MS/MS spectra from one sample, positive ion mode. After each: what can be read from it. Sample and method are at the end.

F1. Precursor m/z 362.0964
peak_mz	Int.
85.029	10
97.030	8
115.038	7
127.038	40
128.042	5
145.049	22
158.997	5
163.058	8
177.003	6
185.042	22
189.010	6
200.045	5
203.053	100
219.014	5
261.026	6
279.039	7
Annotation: By mass alone: 115.038 C5H7O3+, 85.029 C4H5O2+. No confident formula. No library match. RT 34 s.

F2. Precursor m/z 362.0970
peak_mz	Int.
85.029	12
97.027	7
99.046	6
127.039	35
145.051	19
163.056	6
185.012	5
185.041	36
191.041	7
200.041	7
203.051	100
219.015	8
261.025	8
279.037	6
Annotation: By mass alone: 127.039 C6H7O3+, 85.029 C4H5O2+. No confident formula. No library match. RT 36 s.

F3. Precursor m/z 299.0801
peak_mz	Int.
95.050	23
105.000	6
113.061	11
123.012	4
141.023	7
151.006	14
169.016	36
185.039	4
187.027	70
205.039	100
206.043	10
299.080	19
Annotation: Reads as calcium adduct ion (CaC12H19O6+). RT 215 s.

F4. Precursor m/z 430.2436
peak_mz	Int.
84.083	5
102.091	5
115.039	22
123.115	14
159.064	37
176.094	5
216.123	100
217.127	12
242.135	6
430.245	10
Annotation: Likely COC(=O)CCC(=O)OCCN1C(C)(C)CC(OC(=O)CCC(=O)OC)CC1(C)C (C21H35NO8, [M+H]+). RT 235 s.
Possible structures for C21H35NO8 [M+H]+ (probability): COC(=O)CCC(=O)OCCN1C(C)(C)CC(OC(=O)CCC(=O)OC)CC1(C)C 78%; not listed 22%

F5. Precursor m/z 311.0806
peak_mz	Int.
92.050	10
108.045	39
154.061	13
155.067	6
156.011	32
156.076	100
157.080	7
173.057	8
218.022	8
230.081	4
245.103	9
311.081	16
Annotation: Fragments: 156.076 C6H10N3O2+, 108.045 C6H6NO+. Likely Sulfadimethoxine, COc1cc(NS(=O)(=O)c2ccc(N)cc2)nc(OC)n1 (C12H14N4O4S, [M+H]+). RT 262 s.
Possible structures for C12H14N4O4S [M+H]+ (probability): Sulfadimethoxine, COc1cc(NS(=O)(=O)c2ccc(N)cc2)nc(OC)n1 79%; sulphamoprine, COc1cc(OC)nc(NS(=O)(=O)c2ccc(N)cc2)n1 9%; Sulfadoxine, COc1ncnc(NS(=O)(=O)c2ccc(N)cc2)c1OC 5%; not listed 7%

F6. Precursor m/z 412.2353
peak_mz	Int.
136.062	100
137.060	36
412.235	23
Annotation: [M+H]+ of C22H29N5O3; best candidate, uncertain: CCCCCC(CC(=O)CCc1ccc(O)c(OC)c1)n1cnc2c(N)ncnc21. Class: Imidazopyrimidines. RT 300 s.
Possible structures for C22H29N5O3 [M+H]+ (probability): CCCCCC(CC(=O)CCc1ccc(O)c(OC)c1)n1cnc2c(N)ncnc21 65%; not listed 35%

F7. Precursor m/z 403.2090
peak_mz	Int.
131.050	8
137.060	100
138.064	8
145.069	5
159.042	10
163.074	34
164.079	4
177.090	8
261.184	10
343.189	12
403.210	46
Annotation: Mass differences fit C2H4O2 to 343.189. Likely Diacetoxy-6-gingerdiol, CCCCCC(CC(CCc1ccc(O)c(OC)c1)OC(C)=O)OC(C)=O or a close isomer (C21H32O6, [M+Na]+). Class: Fatty Acyls. RT 423 s.
Possible structures for C21H32O6 [M+Na]+ (probability): Diacetoxy-6-gingerdiol, CCCCCC(CC(CCc1ccc(O)c(OC)c1)OC(C)=O)OC(C)=O 77%; not listed 23%

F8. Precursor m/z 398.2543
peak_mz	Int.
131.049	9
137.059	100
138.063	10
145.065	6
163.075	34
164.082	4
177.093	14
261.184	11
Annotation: Tentatively Diacetoxy-6-gingerdiol, CCCCCC(CC(CCc1ccc(O)c(OC)c1)OC(C)=O)OC(C)=O or a related isomer (C21H32O6, [M+NH4]+). Class: Fatty Acyls. RT 424 s.
Possible structures for C21H32O6 [M+NH4]+ (probability): Diacetoxy-6-gingerdiol, CCCCCC(CC(CCc1ccc(O)c(OC)c1)OC(C)=O)OC(C)=O 65%; not listed 35%

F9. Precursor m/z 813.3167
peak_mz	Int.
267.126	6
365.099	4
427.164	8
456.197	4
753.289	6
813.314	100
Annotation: Ion C36H54NaO19+, likely [M+Na]+ of C36H54O19; structure open. Class: Organooxygen compounds. This scan alone may not settle the call. RT 466 s.

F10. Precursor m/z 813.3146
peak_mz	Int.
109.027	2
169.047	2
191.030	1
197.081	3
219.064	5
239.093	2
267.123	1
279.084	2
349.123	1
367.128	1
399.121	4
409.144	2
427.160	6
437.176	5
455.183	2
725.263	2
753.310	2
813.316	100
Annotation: Fragment formulas: 409.144 C27H21O4+, 279.084 C12H16NaO6+, 239.093 C12H15O5+, 219.064 C12H11O4+, 197.081 C10H13O4+, 169.047 C6H10NaO4+. Ion C36H54NaO19+, likely [M+Na]+ of C36H54O19; structure open. RT 470 s.

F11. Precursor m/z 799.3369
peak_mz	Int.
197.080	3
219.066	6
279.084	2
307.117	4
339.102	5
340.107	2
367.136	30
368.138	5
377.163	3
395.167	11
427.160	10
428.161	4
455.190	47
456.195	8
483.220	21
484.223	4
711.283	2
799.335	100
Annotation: Ion C36H56NaO18+, likely [M+Na]+ of C36H56O18; structure open. Class: Organooxygen compounds. RT 479 s.

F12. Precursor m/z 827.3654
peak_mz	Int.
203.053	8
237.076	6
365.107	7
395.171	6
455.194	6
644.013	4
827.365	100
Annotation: Ion formula probably C38H60NaO18+. RT 487 s.

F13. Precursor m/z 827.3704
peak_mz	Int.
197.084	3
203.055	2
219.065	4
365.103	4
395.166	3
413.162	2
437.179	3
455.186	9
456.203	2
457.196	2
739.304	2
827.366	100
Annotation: Ion C38H60NaO18+, likely [M+Na]+ of C38H60O18; structure open. Class: Organooxygen compounds. This scan alone may not settle the call. RT 498 s.
Possible structures for C38H60O18 [M+Na]+ (probability): CCCC(=O)OCC1OC(COC(=O)CCC)(OC2OC(CO)C(OC(=O)CCC)C(OC(=O)CCC)C2OC(=O)CCC)C(OC(C)=O)C1OC(=O)CCC 10%; not listed 90%

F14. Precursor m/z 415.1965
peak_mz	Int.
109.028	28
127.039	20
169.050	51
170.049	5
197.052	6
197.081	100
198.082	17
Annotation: Fragment formulas: 197.081 C10H13O4+, 169.050 C8H9O4+, 109.028 C6H5O2+. Ion formula probably C20H31O9+. RT 499 s.

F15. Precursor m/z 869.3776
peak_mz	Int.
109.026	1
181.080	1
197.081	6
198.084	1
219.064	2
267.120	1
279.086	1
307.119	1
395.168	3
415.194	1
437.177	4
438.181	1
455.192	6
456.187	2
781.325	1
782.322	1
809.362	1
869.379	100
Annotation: Tentatively CC(=O)OCC1(OC2OC(COC(=O)C(C)C)C(OC(=O)C(C)C)C(OC(=O)C(C)C)C2OC(C)=O)OC(COC(=O)C(C)C)C(OC(=O)C(C)C)C1OC(=O)C(C)C or a related isomer (C40H62O19, [M+Na]+). RT 520 s.
Possible structures for C40H62O19 [M+Na]+ (probability): Sucrose acetate isobutyrate, CC(=O)OCC1OC(OC2(COC(C)=O)OC(COC(=O)C(C)C)C(OC(=O)C(C)C)C2OC(=O)C(C)C)C(OC(=O)C(C)C)C(OC(=O)C(C)C)C1OC(=O)C(C)C 24%; CC(=O)OCC1OC(OC2(COC(=O)C(C)C)OC(COC(C)=O)C(OC(=O)C(C)C)C2OC(=O)C(C)C)C(OC(=O)C(C)C)C(OC(=O)C(C)C)C1OC(=O)C(C)C 20%; CC(=O)OCC1(OC2OC(COC(=O)C(C)C)C(OC(=O)C(C)C)C(OC(=O)C(C)C)C2OC(C)=O)OC(COC(=O)C(C)C)C(OC(=O)C(C)C)C1OC(=O)C(C)C 8%; CCCC(=O)OCC1(OC2OC(COC(C)=O)C(OC(=O)CCC)C(OC(=O)CCC)C2OC(=O)CCC)OC(COC(C)=O)C(OC(=O)CCC)C1OC(=O)CCC 3%; not listed 45%

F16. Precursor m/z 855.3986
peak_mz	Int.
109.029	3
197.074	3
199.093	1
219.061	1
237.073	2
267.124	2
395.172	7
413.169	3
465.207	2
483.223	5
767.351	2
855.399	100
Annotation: Ion formula probably C40H64NaO18+. This scan alone may not settle the call. RT 520 s.

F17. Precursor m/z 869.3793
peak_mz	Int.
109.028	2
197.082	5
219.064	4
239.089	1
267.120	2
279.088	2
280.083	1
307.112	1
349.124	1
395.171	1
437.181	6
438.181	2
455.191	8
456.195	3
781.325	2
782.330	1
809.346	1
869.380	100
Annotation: Tentatively CC(=O)OCC1(OC2OC(COC(=O)C(C)C)C(OC(=O)C(C)C)C(OC(=O)C(C)C)C2OC(C)=O)OC(COC(=O)C(C)C)C(OC(=O)C(C)C)C1OC(=O)C(C)C or a related isomer (C40H62O19, [M+Na]+). RT 521 s.
Possible structures for C40H62O19 [M+Na]+ (probability): Sucrose acetate isobutyrate, CC(=O)OCC1OC(OC2(COC(C)=O)OC(COC(=O)C(C)C)C(OC(=O)C(C)C)C2OC(=O)C(C)C)C(OC(=O)C(C)C)C(OC(=O)C(C)C)C1OC(=O)C(C)C 24%; CC(=O)OCC1OC(OC2(COC(=O)C(C)C)OC(COC(C)=O)C(OC(=O)C(C)C)C2OC(=O)C(C)C)C(OC(=O)C(C)C)C(OC(=O)C(C)C)C1OC(=O)C(C)C 20%; CC(=O)OCC1(OC2OC(COC(=O)C(C)C)C(OC(=O)C(C)C)C(OC(=O)C(C)C)C2OC(C)=O)OC(COC(=O)C(C)C)C(OC(=O)C(C)C)C1OC(=O)C(C)C 8%; CCCC(=O)OCC1(OC2OC(COC(C)=O)C(OC(=O)CCC)C(OC(=O)CCC)C2OC(=O)CCC)OC(COC(C)=O)C(OC(=O)CCC)C1OC(=O)CCC 3%; not listed 45%

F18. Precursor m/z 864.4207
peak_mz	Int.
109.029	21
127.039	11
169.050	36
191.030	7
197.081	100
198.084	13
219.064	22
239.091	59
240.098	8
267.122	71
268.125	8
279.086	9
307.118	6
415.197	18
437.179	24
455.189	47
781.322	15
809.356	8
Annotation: Tentatively CC(=O)OCC1(OC2OC(COC(=O)C(C)C)C(OC(=O)C(C)C)C(OC(=O)C(C)C)C2OC(C)=O)OC(COC(=O)C(C)C)C(OC(=O)C(C)C)C1OC(=O)C(C)C or a related isomer (C40H62O19, [M+NH4]+). RT 523 s.
Possible structures for C40H62O19 [M+NH4]+ (probability): Sucrose acetate isobutyrate, CC(=O)OCC1OC(OC2(COC(C)=O)OC(COC(=O)C(C)C)C(OC(=O)C(C)C)C2OC(=O)C(C)C)C(OC(=O)C(C)C)C(OC(=O)C(C)C)C1OC(=O)C(C)C 19%; CC(=O)OCC1OC(OC2(COC(=O)C(C)C)OC(COC(C)=O)C(OC(=O)C(C)C)C2OC(=O)C(C)C)C(OC(=O)C(C)C)C(OC(=O)C(C)C)C1OC(=O)C(C)C 11%; CC(=O)OCC1(OC2OC(COC(=O)C(C)C)C(OC(=O)C(C)C)C(OC(=O)C(C)C)C2OC(=O)C(C)C)OC(COC(=O)C(C)C)C(OC(=O)C(C)C)C1OC(C)=O 6%; CC(=O)OCC1(OC2OC(COC(=O)C(C)C)C(OC(=O)C(C)C)C(OC(=O)C(C)C)C2OC(C)=O)OC(COC(=O)C(C)C)C(OC(=O)C(C)C)C1OC(=O)C(C)C 6%; not listed 58%

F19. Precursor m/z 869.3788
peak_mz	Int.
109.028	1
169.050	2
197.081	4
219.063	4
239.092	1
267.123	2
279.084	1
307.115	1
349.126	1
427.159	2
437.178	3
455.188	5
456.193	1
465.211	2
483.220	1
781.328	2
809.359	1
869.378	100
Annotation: Mass differences fit C2H4O2 to 809.359. Peaks explained: 307.115 C14H20NaO6+, 267.123 C14H19O5+, 219.063 C10H12NaO4+, 197.081 C10H13O4+, 169.050 C8H9O4+, 109.028 C6H5O2+. Tentatively CC(=O)OCC1(OC2OC(COC(=O)C(C)C)C(OC(=O)C(C)C)C(OC(=O)C(C)C)C2OC(C)=O)OC(COC(=O)C(C)C)C(OC(=O)C(C)C)C1OC(=O)C(C)C or a related isomer (C40H62O19, [M+Na]+). RT 524 s.
Possible structures for C40H62O19 [M+Na]+ (probability): Sucrose acetate isobutyrate, CC(=O)OCC1OC(OC2(COC(C)=O)OC(COC(=O)C(C)C)C(OC(=O)C(C)C)C2OC(=O)C(C)C)C(OC(=O)C(C)C)C(OC(=O)C(C)C)C1OC(=O)C(C)C 24%; CC(=O)OCC1OC(OC2(COC(=O)C(C)C)OC(COC(C)=O)C(OC(=O)C(C)C)C2OC(=O)C(C)C)C(OC(=O)C(C)C)C(OC(=O)C(C)C)C1OC(=O)C(C)C 20%; CC(=O)OCC1(OC2OC(COC(=O)C(C)C)C(OC(=O)C(C)C)C(OC(=O)C(C)C)C2OC(C)=O)OC(COC(=O)C(C)C)C(OC(=O)C(C)C)C1OC(=O)C(C)C 8%; CCCC(=O)OCC1(OC2OC(COC(C)=O)C(OC(=O)CCC)C(OC(=O)CCC)C2OC(=O)CCC)OC(COC(C)=O)C(OC(=O)CCC)C1OC(=O)CCC 3%; not listed 45%

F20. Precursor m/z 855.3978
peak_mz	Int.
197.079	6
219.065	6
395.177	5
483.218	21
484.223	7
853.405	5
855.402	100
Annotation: Ion C40H64NaO18+, likely [M+Na]+ of C40H64O18; structure open. Class: Organooxygen compounds. RT 528 s.
Possible structures for C40H64O18 [M+Na]+ (probability): CC(C)C(=O)OCC1OC(COC(=O)C(C)C)(OC2OC(CO)C(OC(=O)C(C)C)C(OC(=O)C(C)C)C2OC(=O)C(C)C)C(OC(=O)C(C)C)C1OC(=O)C(C)C 22%; CC(C)C(=O)OCC1OC(OC2(COC(=O)C(C)C)OC(COC(=O)C(C)C)C(OC(=O)C(C)C)C2OC(=O)C(C)C)C(OC(=O)C(C)C)C(O)C1OC(=O)C(C)C 15%; CC(C)C(=O)OCC1OC(OC2(COC(=O)C(C)C)OC(CO)C(OC(=O)C(C)C)C2OC(=O)C(C)C)C(OC(=O)C(C)C)C(OC(=O)C(C)C)C1OC(=O)C(C)C (in silico) 5%; not listed 58%

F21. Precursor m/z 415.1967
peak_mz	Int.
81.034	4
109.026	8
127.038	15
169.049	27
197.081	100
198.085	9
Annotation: Ion formula probably C20H31O9+. RT 529 s.

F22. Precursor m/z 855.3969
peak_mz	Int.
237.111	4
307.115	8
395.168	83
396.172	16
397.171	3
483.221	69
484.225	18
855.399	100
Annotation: Main product ions: 307.115 C14H20NaO6+, 237.111 C13H17O4+. Ion C40H64NaO18+, likely [M+Na]+ of C40H64O18; structure open. Class: Organooxygen compounds. RT 532 s.
Possible structures for C40H64O18 [M+Na]+ (probability): CC(C)C(=O)OCC1OC(COC(=O)C(C)C)(OC2OC(CO)C(OC(=O)C(C)C)C(OC(=O)C(C)C)C2OC(=O)C(C)C)C(OC(=O)C(C)C)C1OC(=O)C(C)C 22%; CC(C)C(=O)OCC1OC(OC2(COC(=O)C(C)C)OC(COC(=O)C(C)C)C(OC(=O)C(C)C)C2OC(=O)C(C)C)C(OC(=O)C(C)C)C(O)C1OC(=O)C(C)C 15%; CC(C)C(=O)OCC1OC(OC2(COC(=O)C(C)C)OC(CO)C(OC(=O)C(C)C)C2OC(=O)C(C)C)C(OC(=O)C(C)C)C(OC(=O)C(C)C)C1OC(=O)C(C)C (in silico) 5%; not listed 58%

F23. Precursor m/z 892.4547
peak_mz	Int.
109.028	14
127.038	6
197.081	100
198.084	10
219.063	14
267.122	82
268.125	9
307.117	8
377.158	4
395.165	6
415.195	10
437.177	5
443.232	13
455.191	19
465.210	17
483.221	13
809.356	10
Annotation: Ion C42H70NO19+, likely [M+NH4]+ of C42H66O19; structure open. Class: Organooxygen compounds. RT 547 s.
Possible structures for C42H66O19 [M+NH4]+ (probability): CC(=O)OC1C(OC(=O)C(C)C)C(COC(=O)C(C)C)OC1(COC(=O)C(C)C)OC1OC(COC(=O)C(C)C)C(OC(=O)C(C)C)C(OC(=O)C(C)C)C1OC(=O)C(C)C 17%; CC(=O)OCC1OC(OC2OC(COC(=O)C(C)C)C(OC(=O)C(C)C)C(OC(=O)C(C)C)C2OC(=O)C(C)C)C(OC(=O)C(C)C)C(OC(=O)C(C)C)C1OC(=O)C(C)C 7%; CC(=O)OC1C(COC(=O)C(C)C)OC(OC2OC(COC(=O)C(C)C)C(OC(=O)C(C)C)C(OC(=O)C(C)C)C2OC(=O)C(C)C)C(OC(=O)C(C)C)C1OC(=O)C(C)C 3%; not listed 73%

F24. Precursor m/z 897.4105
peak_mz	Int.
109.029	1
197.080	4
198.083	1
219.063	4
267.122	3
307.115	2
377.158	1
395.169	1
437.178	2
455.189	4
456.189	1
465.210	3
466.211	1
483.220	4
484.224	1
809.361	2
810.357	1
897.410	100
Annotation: Ion C42H66NaO19+, likely [M+Na]+ of C42H66O19; structure open. Class: Organooxygen compounds. RT 549 s.
Possible structures for C42H66O19 [M+Na]+ (probability): CC(=O)OC1C(OC(=O)C(C)C)C(COC(=O)C(C)C)OC1(COC(=O)C(C)C)OC1OC(COC(=O)C(C)C)C(OC(=O)C(C)C)C(OC(=O)C(C)C)C1OC(=O)C(C)C 10%; CC(=O)OCC1OC(OC2OC(COC(=O)C(C)C)C(OC(=O)C(C)C)C(OC(=O)C(C)C)C2OC(=O)C(C)C)C(OC(=O)C(C)C)C(OC(=O)C(C)C)C1OC(=O)C(C)C 9%; CC(=O)OC1C(COC(=O)C(C)C)OC(OC2OC(COC(=O)C(C)C)C(OC(=O)C(C)C)C(OC(=O)C(C)C)C2OC(=O)C(C)C)C(OC(=O)C(C)C)C1OC(=O)C(C)C 8%; not listed 73%

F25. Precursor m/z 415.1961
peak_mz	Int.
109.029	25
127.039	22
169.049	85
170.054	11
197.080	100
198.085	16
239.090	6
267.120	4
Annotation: Ion formula probably C20H31O9+. RT 550 s.

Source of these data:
Source given for the study: food metagenome
Instrument: maXis
Sample: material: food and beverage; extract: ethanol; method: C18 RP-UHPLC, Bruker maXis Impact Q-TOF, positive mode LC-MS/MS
Study: Global Foodomics dataset 3500
